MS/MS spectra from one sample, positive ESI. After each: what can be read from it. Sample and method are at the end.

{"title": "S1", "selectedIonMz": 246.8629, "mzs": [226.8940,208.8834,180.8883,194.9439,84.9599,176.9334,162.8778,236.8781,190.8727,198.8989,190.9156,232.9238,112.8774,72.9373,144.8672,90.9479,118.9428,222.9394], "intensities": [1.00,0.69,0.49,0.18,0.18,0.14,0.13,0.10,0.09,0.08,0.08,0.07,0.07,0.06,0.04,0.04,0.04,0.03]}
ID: Reads as inorganic or metal-containing ion. It comes off at 1.2 min.

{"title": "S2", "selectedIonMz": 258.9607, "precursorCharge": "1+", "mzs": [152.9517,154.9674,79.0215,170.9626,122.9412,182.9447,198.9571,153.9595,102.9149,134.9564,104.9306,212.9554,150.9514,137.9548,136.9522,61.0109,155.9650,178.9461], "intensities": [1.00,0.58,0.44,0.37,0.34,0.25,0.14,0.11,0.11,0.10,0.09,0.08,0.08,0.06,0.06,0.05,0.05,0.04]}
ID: Reads as inorganic or metal-containing ion. It comes off at 2.1 min.

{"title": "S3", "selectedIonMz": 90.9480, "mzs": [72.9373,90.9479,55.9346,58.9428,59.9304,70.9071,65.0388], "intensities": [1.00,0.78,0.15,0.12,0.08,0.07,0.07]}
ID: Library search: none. Formula: undetermined. Precursor loses H2O to 72.9373. It comes off at 3.5 min.

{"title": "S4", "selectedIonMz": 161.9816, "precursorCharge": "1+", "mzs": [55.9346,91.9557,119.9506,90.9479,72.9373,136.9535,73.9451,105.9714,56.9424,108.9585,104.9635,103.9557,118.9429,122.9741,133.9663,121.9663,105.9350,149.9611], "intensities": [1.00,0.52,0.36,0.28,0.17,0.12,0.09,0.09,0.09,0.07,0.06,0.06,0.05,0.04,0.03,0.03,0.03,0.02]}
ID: Reads as inorganic or metal-containing ion. It comes off at 10.4 min.

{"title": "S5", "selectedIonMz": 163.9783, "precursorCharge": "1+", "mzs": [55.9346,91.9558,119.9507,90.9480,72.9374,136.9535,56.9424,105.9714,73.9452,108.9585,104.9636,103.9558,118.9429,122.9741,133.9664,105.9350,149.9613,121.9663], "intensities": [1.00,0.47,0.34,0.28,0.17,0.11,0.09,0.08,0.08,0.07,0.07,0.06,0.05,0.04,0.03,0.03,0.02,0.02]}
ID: Reads as inorganic or metal-containing ion. It comes off at 10.8 min.

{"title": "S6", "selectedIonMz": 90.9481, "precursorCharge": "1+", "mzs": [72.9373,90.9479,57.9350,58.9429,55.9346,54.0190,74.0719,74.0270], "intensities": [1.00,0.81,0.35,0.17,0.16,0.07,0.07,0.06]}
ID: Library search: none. Formula: undetermined. Precursor loses H2O to 72.9373. It comes off at 20.8 min.

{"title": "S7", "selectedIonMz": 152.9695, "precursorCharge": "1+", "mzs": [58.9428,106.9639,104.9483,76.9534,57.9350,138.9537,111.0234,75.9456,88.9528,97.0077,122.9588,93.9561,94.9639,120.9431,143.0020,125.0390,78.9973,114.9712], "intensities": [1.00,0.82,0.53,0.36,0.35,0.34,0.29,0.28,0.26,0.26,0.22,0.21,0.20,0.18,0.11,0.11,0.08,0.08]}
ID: Reads as inorganic or metal-containing ion. It comes off at 22.7 min.

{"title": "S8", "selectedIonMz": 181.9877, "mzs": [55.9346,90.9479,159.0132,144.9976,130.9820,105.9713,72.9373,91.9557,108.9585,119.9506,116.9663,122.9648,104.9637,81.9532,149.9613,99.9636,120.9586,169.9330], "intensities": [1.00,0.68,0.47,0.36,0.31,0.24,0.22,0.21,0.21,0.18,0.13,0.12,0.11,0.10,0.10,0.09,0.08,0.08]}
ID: Reads as inorganic or metal-containing ion. It comes off at 26.6 min.

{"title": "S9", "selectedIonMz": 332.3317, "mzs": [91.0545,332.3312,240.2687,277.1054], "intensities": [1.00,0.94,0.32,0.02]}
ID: Tentatively Benzyl-dimethyl-tetradecylammonium, CCCCCCCCCCCCCC[N+](C)(C)Cc1ccccc1 or a related isomer (C23H42N, [M]+). It comes off at 29.3 min.
Structure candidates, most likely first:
0.58 Benzyl-dimethyl-tetradecylammonium, CCCCCCCCCCCCCC[N+](C)(C)Cc1ccccc1 as [M]+
0.04 Piptamine(antibiotic), CCCCCCCCCCCCCCCN(C)Cc1ccccc1 as [M+H]+
0.38 other
Fragment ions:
91.0545 = C7H7+
240.2687 = C16H34N+ (C7H8 lost)
332.3312 = C23H42N+ precursor

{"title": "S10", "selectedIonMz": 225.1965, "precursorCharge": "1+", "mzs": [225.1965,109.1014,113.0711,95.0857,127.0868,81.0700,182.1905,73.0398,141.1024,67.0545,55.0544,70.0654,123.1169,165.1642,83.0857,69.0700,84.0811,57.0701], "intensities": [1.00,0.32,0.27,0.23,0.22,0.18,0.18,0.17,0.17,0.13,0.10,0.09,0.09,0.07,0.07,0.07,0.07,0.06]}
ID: Ion C13H25N2O+, likely [M+H]+ of C13H24N2O; structure open. It comes off at 29.6 min.
Fragment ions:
55.0544 = C4H7+
57.0701 = C4H9+
67.0545 = C5H7+
69.0700 = C5H9+
70.0654 = C4H8N+
73.0398 = C2H5N2O+
81.0700 = C6H9+
83.0857 = C6H11+
84.0811 = C5H10N+
95.0857 = C7H11+
109.1014 = C8H13+
113.0711 = C5H9N2O+
123.1169 = C9H15+
127.0868 = C6H11N2O+ (C7H14 lost)
141.1024 = C7H13N2O+ (C6H12 lost)
165.1642 = C12H21+ (CH4N2O lost)
182.1905 = C12H24N+ (HNCO lost)
225.1965 = C13H25N2O+ precursor

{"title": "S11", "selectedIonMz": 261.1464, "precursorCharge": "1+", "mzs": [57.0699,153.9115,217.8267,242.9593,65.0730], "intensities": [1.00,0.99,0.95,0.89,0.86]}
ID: Ion formula probably C14H22NaO3+. It comes off at 30.3 min.

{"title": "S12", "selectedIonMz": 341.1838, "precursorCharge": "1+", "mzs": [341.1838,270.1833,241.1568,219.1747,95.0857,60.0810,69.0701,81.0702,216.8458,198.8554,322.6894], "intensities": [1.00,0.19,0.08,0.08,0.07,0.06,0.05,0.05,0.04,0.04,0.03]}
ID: Ion formula probably C18H26N2NaO3+. It comes off at 30.3 min.
Fragment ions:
60.0810 = C3H10N+
69.0701 = C5H9+
81.0702 = C6H9+
95.0857 = C7H11+
219.1747 = C15H23O+
241.1568 = C15H22NaO+
270.1833 = C16H25NNaO+ (C2HNO2 lost)
341.1838 = C18H26N2NaO3+ precursor

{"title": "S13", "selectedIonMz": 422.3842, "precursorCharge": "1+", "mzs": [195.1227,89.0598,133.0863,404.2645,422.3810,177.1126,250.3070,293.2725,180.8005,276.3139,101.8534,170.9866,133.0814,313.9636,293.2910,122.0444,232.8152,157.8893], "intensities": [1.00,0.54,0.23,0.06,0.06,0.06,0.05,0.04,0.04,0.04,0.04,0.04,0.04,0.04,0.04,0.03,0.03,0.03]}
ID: Ion C23H52NO5+, likely [M+NH4]+ of C23H48O5; structure open. It comes off at 31.1 min.
Structure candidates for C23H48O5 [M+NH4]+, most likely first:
0.48 2-[2-[2-(2-pentadecoxyethoxy)ethoxy]ethoxy]ethanol, CCCCCCCCCCCCCCCOCCOCCOCCOCCO
0.52 other
Fragment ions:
195.1227 = C8H19O5+
422.3810 = C23H52NO5+ precursor

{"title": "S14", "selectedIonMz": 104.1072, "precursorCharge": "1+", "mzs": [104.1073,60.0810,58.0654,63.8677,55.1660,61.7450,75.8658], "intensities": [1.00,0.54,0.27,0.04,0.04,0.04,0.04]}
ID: Ion formula C5H14NO+; adduct and structure open. Class: Organonitrogen compounds. Possibly formed in the source. It comes off at 31.8 min.
Fragment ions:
58.0654 = C3H8N+ (C2H6O lost)
60.0810 = C3H10N+ (C2H4O lost)
104.1073 = C5H14NO+ precursor

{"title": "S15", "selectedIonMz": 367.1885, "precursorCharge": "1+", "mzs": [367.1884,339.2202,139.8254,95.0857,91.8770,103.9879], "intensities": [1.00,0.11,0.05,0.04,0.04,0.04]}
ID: Ion formula probably C21H28NaO4+. It comes off at 32.6 min.

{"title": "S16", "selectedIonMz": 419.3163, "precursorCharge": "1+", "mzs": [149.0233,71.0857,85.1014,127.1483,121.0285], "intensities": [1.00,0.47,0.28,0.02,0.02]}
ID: Likely Diisononyl phthalate, CC(C)CCCCCCOC(=O)c1ccccc1C(=O)OCCCCCCC(C)C or a close isomer (C26H42O4, [M+H]+). Class: Benzene and substituted derivatives. It comes off at 33.8 min.
Structure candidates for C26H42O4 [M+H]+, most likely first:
0.37 Diisononyl phthalate, CC(C)CCCCCCOC(=O)c1ccccc1C(=O)OCCCCCCC(C)C
0.08 Bis(3,5,5-trimethylhexyl) phthalate, CC(CCOC(=O)c1ccccc1C(=O)OCCC(C)CC(C)(C)C)CC(C)(C)C
0.55 other
Fragment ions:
71.0857 = C5H11+
85.1014 = C6H13+
149.0233 = C8H5O3+

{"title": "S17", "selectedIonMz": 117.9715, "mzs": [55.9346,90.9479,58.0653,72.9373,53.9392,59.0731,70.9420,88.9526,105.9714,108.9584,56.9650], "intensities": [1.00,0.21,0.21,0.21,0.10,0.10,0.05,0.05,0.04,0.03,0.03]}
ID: Reads as inorganic or metal-containing ion. It comes off at 34.3 min.

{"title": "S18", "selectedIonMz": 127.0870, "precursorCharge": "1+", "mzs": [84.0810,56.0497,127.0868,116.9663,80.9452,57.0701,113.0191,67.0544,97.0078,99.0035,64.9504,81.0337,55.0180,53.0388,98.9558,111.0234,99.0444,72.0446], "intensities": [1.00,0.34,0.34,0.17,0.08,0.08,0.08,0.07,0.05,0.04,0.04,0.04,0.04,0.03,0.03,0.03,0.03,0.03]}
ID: Ion C6H11N2O+, likely [M+H]+ of C6H10N2O; structure open. It comes off at 35.5 min.
Structure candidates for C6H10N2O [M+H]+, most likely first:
0.14 C=CC1NC(=O)NC1C (in silico)
0.11 4-ethyl-5,6-dihydro-1H-pyrimidin-2-one, CCC1=NC(=O)NCC1
0.06 5-ethyl-3,4-dihydro-1H-pyrimidin-2-one, CCC1=CNC(=O)NC1
0.04 5,6-dimethyl-3,4-dihydro-1H-pyrimidin-2-one, CC1=C(C)NC(=O)NC1
0.03 3,3a,4,5,6,6a-hexahydro-1H-cyclopenta[d]imidazol-2-one, O=C1NC2CCCC2N1
0.62 other
Fragment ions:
56.0497 = C3H6N+ (C3H5NO lost)
57.0701 = C4H9+ (C2H2N2O lost)
67.0544 = C5H7+ (CH4N2O lost)
84.0810 = C5H10N+ (HNCO lost)
127.0868 = C6H11N2O+ precursor

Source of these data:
Instrument: Orbitrap ID-X
Preparation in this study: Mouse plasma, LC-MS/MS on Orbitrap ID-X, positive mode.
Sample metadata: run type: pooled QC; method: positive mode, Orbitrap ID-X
Study: Snake Metabolomics bothrops Daboia
Repository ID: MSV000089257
